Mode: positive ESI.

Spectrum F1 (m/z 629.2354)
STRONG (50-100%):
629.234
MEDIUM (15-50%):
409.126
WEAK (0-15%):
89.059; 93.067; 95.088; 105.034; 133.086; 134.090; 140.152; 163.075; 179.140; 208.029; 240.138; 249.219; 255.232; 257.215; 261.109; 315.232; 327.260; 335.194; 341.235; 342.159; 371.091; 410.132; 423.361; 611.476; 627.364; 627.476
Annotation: Low-mass fragments fit 133.086 C6H13O3+, 89.059 C4H9O2+. Commonly read as 133.086 (polyethylene glycol unit), 89.059 (polyethylene glycol unit), though other structures fit. RT 6.9 min.

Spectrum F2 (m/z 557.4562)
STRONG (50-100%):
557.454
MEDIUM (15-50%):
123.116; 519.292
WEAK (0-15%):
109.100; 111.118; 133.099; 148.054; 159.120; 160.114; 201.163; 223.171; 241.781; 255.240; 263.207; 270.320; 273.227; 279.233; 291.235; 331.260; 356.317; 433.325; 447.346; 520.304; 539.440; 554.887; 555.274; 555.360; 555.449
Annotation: Tentative composition C36H61O4+. RT 7.0 min.

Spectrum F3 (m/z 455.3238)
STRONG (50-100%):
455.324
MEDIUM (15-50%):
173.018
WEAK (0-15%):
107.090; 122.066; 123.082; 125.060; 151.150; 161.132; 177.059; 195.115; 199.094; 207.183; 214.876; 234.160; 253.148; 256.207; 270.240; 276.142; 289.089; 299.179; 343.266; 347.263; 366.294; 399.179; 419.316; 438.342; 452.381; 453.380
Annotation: Low-mass fragments fit 161.132 C12H17+, 125.060 C7H9O2+. RT 7.6 min.

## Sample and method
Sample origin: Homo sapiens
Instrument: maXis impact HD
Run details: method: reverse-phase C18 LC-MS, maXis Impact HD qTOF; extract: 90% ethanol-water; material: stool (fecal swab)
Project: American Gut Phase 1 - Metabolomics
Tags: human, stool, fecal, metabolome
Accession: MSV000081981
